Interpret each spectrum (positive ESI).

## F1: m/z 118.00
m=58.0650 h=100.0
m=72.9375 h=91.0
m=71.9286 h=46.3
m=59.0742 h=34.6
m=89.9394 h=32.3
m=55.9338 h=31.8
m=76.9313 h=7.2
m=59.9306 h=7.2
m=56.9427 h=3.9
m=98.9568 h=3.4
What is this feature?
Likely inorganic or metal-containing ion. Confidence 0.80. RT 11.8 min.

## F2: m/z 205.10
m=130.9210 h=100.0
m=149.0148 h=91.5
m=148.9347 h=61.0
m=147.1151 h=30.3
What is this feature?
Likely inorganic or metal-containing ion. A better scan would help confirm this. Confidence 0.78. The spectrum may be mixed. RT 11.8 min.

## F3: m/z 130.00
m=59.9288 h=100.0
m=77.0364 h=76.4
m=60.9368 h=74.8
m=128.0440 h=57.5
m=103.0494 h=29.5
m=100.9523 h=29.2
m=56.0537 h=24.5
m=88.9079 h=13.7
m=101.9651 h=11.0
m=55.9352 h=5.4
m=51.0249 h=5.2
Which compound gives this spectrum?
Likely inorganic or metal-containing ion. Confidence 0.80. RT 11.8 min.

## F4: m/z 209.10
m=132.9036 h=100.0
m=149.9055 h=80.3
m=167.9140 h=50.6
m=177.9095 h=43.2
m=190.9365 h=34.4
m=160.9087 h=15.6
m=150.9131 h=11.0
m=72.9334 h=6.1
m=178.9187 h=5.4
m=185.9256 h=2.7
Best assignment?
Likely inorganic or metal-containing ion. Confidence 0.80. RT 11.8 min.

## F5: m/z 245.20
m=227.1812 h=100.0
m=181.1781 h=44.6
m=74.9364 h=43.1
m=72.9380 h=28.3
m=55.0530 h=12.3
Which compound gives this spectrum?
Likely inorganic or metal-containing ion. A better scan would help confirm this. Confidence 0.78. RT 11.8 min.

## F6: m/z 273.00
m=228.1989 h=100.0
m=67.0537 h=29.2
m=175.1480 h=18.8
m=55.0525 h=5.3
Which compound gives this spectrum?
Likely inorganic or metal-containing ion. A better scan would help confirm this. Confidence 0.78. RT 11.8 min.

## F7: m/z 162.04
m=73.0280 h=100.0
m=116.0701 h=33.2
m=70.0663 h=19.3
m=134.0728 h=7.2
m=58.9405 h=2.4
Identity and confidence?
Not annotated. RT 11.8 min.

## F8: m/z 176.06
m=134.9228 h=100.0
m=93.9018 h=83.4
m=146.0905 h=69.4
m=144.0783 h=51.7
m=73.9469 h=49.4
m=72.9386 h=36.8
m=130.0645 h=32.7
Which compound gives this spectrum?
Likely inorganic or metal-containing ion. A better scan would help confirm this. Confidence 0.78. RT 11.8 min.

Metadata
MS platform: ABI Sciex 5600 TripleTOF
Run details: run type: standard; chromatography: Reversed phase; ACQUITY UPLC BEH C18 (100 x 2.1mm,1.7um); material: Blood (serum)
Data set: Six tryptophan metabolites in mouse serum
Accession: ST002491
